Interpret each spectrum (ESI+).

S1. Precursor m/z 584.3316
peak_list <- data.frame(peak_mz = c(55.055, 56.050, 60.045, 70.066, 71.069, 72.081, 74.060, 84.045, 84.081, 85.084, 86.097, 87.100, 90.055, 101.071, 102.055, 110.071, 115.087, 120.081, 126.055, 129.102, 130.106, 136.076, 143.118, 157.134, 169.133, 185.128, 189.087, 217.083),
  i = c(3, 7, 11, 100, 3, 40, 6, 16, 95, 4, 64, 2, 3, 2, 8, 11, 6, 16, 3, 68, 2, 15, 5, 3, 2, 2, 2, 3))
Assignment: Small ions: 136.076 C8H10NO+, 129.102 C6H13N2O+, 120.081 C8H10N+, 115.087 C5H11N2O+, 110.071 C5H8N3+, 102.055 C4H8NO2+, 86.097 C5H12N+, 84.081 C5H10N+, 84.045 C4H6NO+, 74.060 C3H8NO+, 72.081 C4H10N+, 70.066 C4H8N+, 60.045 C2H6NO+, 56.050 C3H6N+. Possible markers: 120.081 (phenylalanine immonium), 86.097 (leucine or isoleucine immonium), 84.081 (lysine or pipecolate immonium). It comes off at 3.9 min.

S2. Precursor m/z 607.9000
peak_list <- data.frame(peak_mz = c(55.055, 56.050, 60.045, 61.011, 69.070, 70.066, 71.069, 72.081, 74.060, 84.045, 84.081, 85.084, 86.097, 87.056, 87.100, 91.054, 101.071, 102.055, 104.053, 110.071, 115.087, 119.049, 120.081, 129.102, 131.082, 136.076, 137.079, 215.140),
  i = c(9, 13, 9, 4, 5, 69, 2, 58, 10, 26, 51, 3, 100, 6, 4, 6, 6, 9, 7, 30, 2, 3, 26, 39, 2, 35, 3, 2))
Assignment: Small ions: 136.076 C8H10NO+, 129.102 C6H13N2O+, 120.081 C8H10N+, 110.071 C5H8N3+, 102.055 C4H8NO2+, 101.071 C4H9N2O+, 91.054 C7H7+, 87.056 C3H7N2O+, 86.097 C5H12N+, 84.081 C5H10N+, 84.045 C4H6NO+, 74.060 C3H8NO+, 72.081 C4H10N+, 70.066 C4H8N+, 69.070 C5H9+, 60.045 C2H6NO+, 56.050 C3H6N+, 55.055 C4H7+. Possible markers: 136.076 (tyrosine immonium), 120.081 (phenylalanine immonium), 110.071 (histidine immonium). It comes off at 4.4 min.

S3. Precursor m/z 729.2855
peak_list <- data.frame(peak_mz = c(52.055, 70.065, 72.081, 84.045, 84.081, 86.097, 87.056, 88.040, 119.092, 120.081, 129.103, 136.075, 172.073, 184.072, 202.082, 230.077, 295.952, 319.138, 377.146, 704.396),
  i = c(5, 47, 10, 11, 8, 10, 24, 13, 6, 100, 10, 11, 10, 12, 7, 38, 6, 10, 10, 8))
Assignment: Small ions: 129.103 C6H13N2O+, 120.081 C8H10N+, 88.040 C3H6NO2+, 87.056 C3H7N2O+, 86.097 C5H12N+, 84.081 C5H10N+, 84.045 C4H6NO+, 72.081 C4H10N+, 70.065 C4H8N+. Possible markers: 120.081 (phenylalanine immonium), 70.065 (proline immonium). It comes off at 2.6 min.

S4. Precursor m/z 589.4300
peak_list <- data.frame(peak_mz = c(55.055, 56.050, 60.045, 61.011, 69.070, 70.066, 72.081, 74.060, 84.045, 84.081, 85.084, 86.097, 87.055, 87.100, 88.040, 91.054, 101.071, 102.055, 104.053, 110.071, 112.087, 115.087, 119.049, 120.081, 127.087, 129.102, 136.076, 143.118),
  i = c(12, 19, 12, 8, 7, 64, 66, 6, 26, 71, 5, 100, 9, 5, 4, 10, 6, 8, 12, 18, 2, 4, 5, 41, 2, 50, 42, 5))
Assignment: Formula candidates: C28H57N6O7+ (score 0.11, explains 94%). Small ions: 143.118 C7H15N2O+, 136.076 C8H10NO+, 129.102 C6H13N2O+, 120.081 C8H10N+, 110.071 C5H8N3+, 102.055 C4H8NO2+, 101.071 C4H9N2O+, 91.054 C7H7+, 87.055 C3H7N2O+, 86.097 C5H12N+, 84.081 C5H10N+, 84.045 C4H6NO+, 74.060 C3H8NO+, 72.081 C4H10N+, 70.066 C4H8N+, 69.070 C5H9+, 60.045 C2H6NO+, 56.050 C3H6N+, 55.055 C4H7+. Possible markers: 136.076 (tyrosine immonium), 120.081 (phenylalanine immonium), 110.071 (histidine immonium). It comes off at 4.4 min.

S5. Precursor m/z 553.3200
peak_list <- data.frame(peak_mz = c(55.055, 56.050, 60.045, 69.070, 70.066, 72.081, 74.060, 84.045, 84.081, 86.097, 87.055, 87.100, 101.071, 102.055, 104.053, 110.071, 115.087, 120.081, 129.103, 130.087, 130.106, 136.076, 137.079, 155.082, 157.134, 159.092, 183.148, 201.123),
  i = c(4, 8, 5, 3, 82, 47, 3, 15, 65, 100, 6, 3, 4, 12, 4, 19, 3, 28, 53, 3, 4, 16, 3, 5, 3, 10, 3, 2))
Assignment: Formula candidates: C22H45N6O10+ (score 0.09, explains 93%). Small ions: 159.092 C10H11N2+, 136.076 C8H10NO+, 129.103 C6H13N2O+, 120.081 C8H10N+, 110.071 C5H8N3+, 102.055 C4H8NO2+, 87.055 C3H7N2O+, 86.097 C5H12N+, 84.081 C5H10N+, 84.045 C4H6NO+, 72.081 C4H10N+, 70.066 C4H8N+, 56.050 C3H6N+. Possible markers: 136.076 (tyrosine immonium), 120.081 (phenylalanine immonium), 110.071 (histidine immonium). It comes off at 3.6 min.

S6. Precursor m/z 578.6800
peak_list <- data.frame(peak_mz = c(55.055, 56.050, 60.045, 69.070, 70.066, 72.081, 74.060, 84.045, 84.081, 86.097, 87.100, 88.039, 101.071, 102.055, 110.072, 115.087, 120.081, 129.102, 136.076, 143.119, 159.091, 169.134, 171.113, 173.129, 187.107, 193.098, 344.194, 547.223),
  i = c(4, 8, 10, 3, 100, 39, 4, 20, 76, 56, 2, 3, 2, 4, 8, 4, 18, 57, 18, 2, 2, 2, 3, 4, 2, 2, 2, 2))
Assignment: Small ions: 136.076 C8H10NO+, 129.102 C6H13N2O+, 120.081 C8H10N+, 110.072 C5H8N3+, 86.097 C5H12N+, 84.081 C5H10N+, 84.045 C4H6NO+, 72.081 C4H10N+, 70.066 C4H8N+, 60.045 C2H6NO+, 56.050 C3H6N+. Possible markers: 136.076 (tyrosine immonium), 120.081 (phenylalanine immonium), 86.097 (leucine or isoleucine immonium). It comes off at 4.0 min.

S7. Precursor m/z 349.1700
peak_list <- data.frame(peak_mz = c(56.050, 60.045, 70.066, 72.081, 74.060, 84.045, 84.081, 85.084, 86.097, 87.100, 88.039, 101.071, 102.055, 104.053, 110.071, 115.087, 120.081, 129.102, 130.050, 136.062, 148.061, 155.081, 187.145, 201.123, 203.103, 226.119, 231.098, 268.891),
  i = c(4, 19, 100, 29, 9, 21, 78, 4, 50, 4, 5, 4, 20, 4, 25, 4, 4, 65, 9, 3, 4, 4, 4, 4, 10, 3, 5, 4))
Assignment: Small ions: 130.050 C5H8NO3+, 129.102 C6H13N2O+, 110.071 C5H8N3+, 102.055 C4H8NO2+, 88.039 C3H6NO2+, 86.097 C5H12N+, 84.081 C5H10N+, 84.045 C4H6NO+, 74.060 C3H8NO+, 72.081 C4H10N+, 70.066 C4H8N+, 60.045 C2H6NO+. Possible markers: 110.071 (histidine immonium), 86.097 (leucine or isoleucine immonium), 84.081 (lysine or pipecolate immonium). It comes off at 0.4 min.

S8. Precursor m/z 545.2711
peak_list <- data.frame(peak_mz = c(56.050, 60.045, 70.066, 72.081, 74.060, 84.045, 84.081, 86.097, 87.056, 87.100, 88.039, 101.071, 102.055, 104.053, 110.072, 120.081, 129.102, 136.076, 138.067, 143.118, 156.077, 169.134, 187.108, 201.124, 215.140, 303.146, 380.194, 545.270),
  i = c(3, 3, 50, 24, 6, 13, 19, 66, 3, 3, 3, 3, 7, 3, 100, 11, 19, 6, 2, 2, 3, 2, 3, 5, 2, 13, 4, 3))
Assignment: Small ions: 136.076 C8H10NO+, 129.102 C6H13N2O+, 120.081 C8H10N+, 110.072 C5H8N3+, 102.055 C4H8NO2+, 86.097 C5H12N+, 84.081 C5H10N+, 84.045 C4H6NO+, 74.060 C3H8NO+, 72.081 C4H10N+, 70.066 C4H8N+. Possible markers: 110.072 (histidine immonium), 86.097 (leucine or isoleucine immonium), 84.081 (lysine or pipecolate immonium). It comes off at 3.1 min.

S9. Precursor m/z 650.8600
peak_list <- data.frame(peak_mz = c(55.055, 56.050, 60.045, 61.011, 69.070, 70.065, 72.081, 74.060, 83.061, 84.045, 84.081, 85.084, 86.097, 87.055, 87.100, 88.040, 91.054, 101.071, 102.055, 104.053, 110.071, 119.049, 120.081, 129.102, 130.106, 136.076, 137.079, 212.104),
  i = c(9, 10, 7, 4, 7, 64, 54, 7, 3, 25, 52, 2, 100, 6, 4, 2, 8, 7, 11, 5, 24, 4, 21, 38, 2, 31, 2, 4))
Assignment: Small ions: 136.076 C8H10NO+, 129.102 C6H13N2O+, 120.081 C8H10N+, 110.071 C5H8N3+, 102.055 C4H8NO2+, 101.071 C4H9N2O+, 91.054 C7H7+, 87.055 C3H7N2O+, 86.097 C5H12N+, 84.081 C5H10N+, 84.045 C4H6NO+, 74.060 C3H8NO+, 72.081 C4H10N+, 70.065 C4H8N+, 69.070 C5H9+, 60.045 C2H6NO+, 56.050 C3H6N+, 55.055 C4H7+. Possible markers: 136.076 (tyrosine immonium), 120.081 (phenylalanine immonium), 110.071 (histidine immonium). It comes off at 4.4 min.

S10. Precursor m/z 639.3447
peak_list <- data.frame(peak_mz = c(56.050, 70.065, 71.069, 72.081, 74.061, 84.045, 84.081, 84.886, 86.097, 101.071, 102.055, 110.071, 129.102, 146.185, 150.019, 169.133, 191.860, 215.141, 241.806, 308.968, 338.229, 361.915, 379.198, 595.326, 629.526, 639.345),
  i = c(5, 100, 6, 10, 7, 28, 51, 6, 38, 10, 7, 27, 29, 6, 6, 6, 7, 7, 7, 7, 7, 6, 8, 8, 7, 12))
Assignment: Small ions: 129.102 C6H13N2O+, 110.071 C5H8N3+, 102.055 C4H8NO2+, 101.071 C4H9N2O+, 86.097 C5H12N+, 84.081 C5H10N+, 84.045 C4H6NO+, 74.061 C3H8NO+, 72.081 C4H10N+, 70.065 C4H8N+, 56.050 C3H6N+. Possible markers: 110.071 (histidine immonium), 86.097 (leucine or isoleucine immonium), 84.081 (lysine or pipecolate immonium). It comes off at 2.5 min.

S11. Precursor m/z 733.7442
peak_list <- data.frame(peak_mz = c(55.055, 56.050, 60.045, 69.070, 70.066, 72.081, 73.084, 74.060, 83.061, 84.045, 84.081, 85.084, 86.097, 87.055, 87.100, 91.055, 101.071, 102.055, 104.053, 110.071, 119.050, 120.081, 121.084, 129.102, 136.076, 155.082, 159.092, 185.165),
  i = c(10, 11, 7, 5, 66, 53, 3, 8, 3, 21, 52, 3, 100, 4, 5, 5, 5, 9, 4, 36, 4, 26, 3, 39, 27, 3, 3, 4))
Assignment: Small ions: 136.076 C8H10NO+, 129.102 C6H13N2O+, 120.081 C8H10N+, 110.071 C5H8N3+, 102.055 C4H8NO2+, 101.071 C4H9N2O+, 91.055 C7H7+, 86.097 C5H12N+, 84.081 C5H10N+, 84.045 C4H6NO+, 74.060 C3H8NO+, 72.081 C4H10N+, 70.066 C4H8N+, 60.045 C2H6NO+, 56.050 C3H6N+, 55.055 C4H7+. Possible markers: 136.076 (tyrosine immonium), 120.081 (phenylalanine immonium), 110.071 (histidine immonium). It comes off at 4.4 min.

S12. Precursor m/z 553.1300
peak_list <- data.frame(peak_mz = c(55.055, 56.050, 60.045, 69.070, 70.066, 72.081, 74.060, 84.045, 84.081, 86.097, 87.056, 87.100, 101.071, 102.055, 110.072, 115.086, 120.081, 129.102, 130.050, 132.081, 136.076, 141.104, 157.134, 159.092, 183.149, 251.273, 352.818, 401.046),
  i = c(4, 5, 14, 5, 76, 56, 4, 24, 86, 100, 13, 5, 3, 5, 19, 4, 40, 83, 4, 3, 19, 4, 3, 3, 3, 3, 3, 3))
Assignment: Formula candidates: C23H25N2O14+ (score 0.40, explains 91%). Small ions: 136.076 C8H10NO+, 129.102 C6H13N2O+, 120.081 C8H10N+, 110.072 C5H8N3+, 87.056 C3H7N2O+, 86.097 C5H12N+, 84.081 C5H10N+, 84.045 C4H6NO+, 72.081 C4H10N+, 70.066 C4H8N+, 69.070 C5H9+, 60.045 C2H6NO+, 56.050 C3H6N+. Possible markers: 136.076 (tyrosine immonium), 120.081 (phenylalanine immonium), 110.072 (histidine immonium). It comes off at 3.6 min.

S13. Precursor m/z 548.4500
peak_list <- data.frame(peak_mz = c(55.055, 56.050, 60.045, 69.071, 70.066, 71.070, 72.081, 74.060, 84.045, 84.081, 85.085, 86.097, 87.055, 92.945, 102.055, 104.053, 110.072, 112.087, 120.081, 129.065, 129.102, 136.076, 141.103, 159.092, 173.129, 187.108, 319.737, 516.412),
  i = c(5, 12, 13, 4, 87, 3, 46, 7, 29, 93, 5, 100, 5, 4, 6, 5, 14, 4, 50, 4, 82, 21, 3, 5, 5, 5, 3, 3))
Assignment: Formula candidates: C34H62NO2S+ (score 0.39, explains 74%). Small ions: 136.076 C8H10NO+, 129.102 C6H13N2O+, 120.081 C8H10N+, 110.072 C5H8N3+, 102.055 C4H8NO2+, 87.055 C3H7N2O+, 86.097 C5H12N+, 84.081 C5H10N+, 84.045 C4H6NO+, 74.060 C3H8NO+, 72.081 C4H10N+, 70.066 C4H8N+, 60.045 C2H6NO+, 56.050 C3H6N+. Possible markers: 136.076 (tyrosine immonium), 120.081 (phenylalanine immonium), 86.097 (leucine or isoleucine immonium). It comes off at 3.6 min.

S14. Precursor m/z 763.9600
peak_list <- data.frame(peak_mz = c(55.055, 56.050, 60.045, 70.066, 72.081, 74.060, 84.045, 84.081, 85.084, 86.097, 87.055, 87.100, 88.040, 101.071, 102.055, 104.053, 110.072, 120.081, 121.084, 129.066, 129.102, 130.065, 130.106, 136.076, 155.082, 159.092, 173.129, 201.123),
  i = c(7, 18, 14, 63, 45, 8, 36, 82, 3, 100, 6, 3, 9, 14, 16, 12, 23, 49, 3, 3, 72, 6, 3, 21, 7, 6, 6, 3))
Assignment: Small ions: 173.129 C8H17N2O2+, 159.092 C10H11N2+, 155.082 C7H11N2O2+, 136.076 C8H10NO+, 130.065 C9H8N+, 129.102 C6H13N2O+, 120.081 C8H10N+, 110.072 C5H8N3+, 102.055 C4H8NO2+, 101.071 C4H9N2O+, 88.040 C3H6NO2+, 87.055 C3H7N2O+, 86.097 C5H12N+, 84.081 C5H10N+, 84.045 C4H6NO+, 74.060 C3H8NO+, 72.081 C4H10N+, 70.066 C4H8N+, 60.045 C2H6NO+, 56.050 C3H6N+, 55.055 C4H7+. Possible markers: 136.076 (tyrosine immonium), 120.081 (phenylalanine immonium), 110.072 (histidine immonium). It comes off at 3.7 min.

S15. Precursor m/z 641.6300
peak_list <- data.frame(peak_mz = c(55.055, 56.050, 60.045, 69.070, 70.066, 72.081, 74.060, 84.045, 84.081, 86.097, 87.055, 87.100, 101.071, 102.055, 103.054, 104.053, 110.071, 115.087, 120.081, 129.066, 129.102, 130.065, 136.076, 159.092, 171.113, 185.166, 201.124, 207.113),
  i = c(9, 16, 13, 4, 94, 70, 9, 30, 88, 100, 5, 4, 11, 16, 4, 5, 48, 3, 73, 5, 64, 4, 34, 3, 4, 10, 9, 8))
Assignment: Small ions: 136.076 C8H10NO+, 129.102 C6H13N2O+, 120.081 C8H10N+, 110.071 C5H8N3+, 102.055 C4H8NO2+, 101.071 C4H9N2O+, 86.097 C5H12N+, 84.081 C5H10N+, 84.045 C4H6NO+, 74.060 C3H8NO+, 72.081 C4H10N+, 70.066 C4H8N+, 60.045 C2H6NO+, 56.050 C3H6N+, 55.055 C4H7+. Possible markers: 136.076 (tyrosine immonium), 120.081 (phenylalanine immonium), 110.071 (histidine immonium). It comes off at 3.7 min.

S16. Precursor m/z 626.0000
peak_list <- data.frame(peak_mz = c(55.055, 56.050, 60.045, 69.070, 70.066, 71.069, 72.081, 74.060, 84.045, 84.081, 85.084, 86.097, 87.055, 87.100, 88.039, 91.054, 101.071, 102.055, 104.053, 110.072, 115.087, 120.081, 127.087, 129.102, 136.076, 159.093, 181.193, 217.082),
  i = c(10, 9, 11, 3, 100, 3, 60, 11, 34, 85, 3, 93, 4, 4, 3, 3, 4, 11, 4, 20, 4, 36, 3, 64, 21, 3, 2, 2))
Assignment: Small ions: 136.076 C8H10NO+, 129.102 C6H13N2O+, 120.081 C8H10N+, 110.072 C5H8N3+, 102.055 C4H8NO2+, 86.097 C5H12N+, 84.081 C5H10N+, 84.045 C4H6NO+, 74.060 C3H8NO+, 72.081 C4H10N+, 70.066 C4H8N+, 60.045 C2H6NO+, 56.050 C3H6N+, 55.055 C4H7+. Possible markers: 136.076 (tyrosine immonium), 120.081 (phenylalanine immonium), 110.072 (histidine immonium). It comes off at 4.1 min.

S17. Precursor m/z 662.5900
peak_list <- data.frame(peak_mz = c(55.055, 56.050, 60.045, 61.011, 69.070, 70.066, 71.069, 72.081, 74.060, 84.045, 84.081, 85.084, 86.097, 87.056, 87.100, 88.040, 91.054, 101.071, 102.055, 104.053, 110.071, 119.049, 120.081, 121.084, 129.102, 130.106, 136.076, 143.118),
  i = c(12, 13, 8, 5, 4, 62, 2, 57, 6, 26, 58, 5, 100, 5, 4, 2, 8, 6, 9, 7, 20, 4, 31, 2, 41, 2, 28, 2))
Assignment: Formula candidates: C42H80NO2S+ (score 0.61, explains 80%). Assuming C42H80NO2S+: peaks explained: 136.076 C8H10NO+, 120.081 C8H10N+, 104.053 C4H10NS+, 102.055 C4H8NO2+, 91.054 C7H7+, 86.097 C5H12N+, 84.081 C5H10N+, 84.045 C4H6NO+, 74.060 C3H8NO+, 72.081 C4H10N+, 70.066 C4H8N+, 69.070 C5H9+, 61.011 C2H5S+, 60.045 C2H6NO+, 56.050 C3H6N+, 55.055 C4H7+. It comes off at 4.5 min.

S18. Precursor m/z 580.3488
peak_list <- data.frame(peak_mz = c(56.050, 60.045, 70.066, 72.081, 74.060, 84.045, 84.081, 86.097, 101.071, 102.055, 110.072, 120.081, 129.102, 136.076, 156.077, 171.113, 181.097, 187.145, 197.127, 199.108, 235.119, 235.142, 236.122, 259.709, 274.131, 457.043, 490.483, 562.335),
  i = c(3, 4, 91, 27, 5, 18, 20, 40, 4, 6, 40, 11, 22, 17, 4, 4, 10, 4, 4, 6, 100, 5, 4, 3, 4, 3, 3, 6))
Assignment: Ion formula probably C32H46N5O5+. This ion alone may not settle the call. (p = 0.68). It comes off at 2.6 min.
Peak formulas, by exact mass: 274.131 = C13H16N5O2+ | 235.119 = C11H15N4O2+ | 199.108 = C9H15N2O3+ | 187.145 = C9H19N2O2+ | 181.097 = C9H13N2O2+ | 136.076 = C8H10NO+ | 129.102 = C6H13N2O+ | 120.081 = C8H10N+ | 110.072 = C5H8N3+ | 102.055 = C4H8NO2+ | 101.071 = C4H9N2O+ | 86.097 = C5H12N+ | 84.081 = C5H10N+ | 84.045 = C4H6NO+ | 74.060 = C3H8NO+ | 72.081 = C4H10N+ | 70.066 = C4H8N+

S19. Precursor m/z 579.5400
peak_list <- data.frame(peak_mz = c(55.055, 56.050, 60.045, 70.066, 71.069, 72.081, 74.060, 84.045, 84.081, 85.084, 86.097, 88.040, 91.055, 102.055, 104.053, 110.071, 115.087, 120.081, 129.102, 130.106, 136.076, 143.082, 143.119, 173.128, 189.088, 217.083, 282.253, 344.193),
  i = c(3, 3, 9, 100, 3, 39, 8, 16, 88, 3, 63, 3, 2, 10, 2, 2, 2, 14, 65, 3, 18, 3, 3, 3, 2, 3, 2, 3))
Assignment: Small ions: 136.076 C8H10NO+, 129.102 C6H13N2O+, 120.081 C8H10N+, 102.055 C4H8NO2+, 86.097 C5H12N+, 84.081 C5H10N+, 84.045 C4H6NO+, 74.060 C3H8NO+, 72.081 C4H10N+, 70.066 C4H8N+, 60.045 C2H6NO+. Possible markers: 136.076 (tyrosine immonium), 86.097 (leucine or isoleucine immonium), 84.081 (lysine or pipecolate immonium). It comes off at 3.9 min.

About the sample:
Sample origin: Mus musculus
Instrument: Q Exactive
Study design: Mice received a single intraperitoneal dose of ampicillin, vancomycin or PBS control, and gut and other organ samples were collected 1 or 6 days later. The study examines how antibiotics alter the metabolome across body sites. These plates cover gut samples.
Material: jejunum
Extract: methanol-water (1:1)
Method: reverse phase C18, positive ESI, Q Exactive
Study: ABX 3D Mouse Plates 1-16
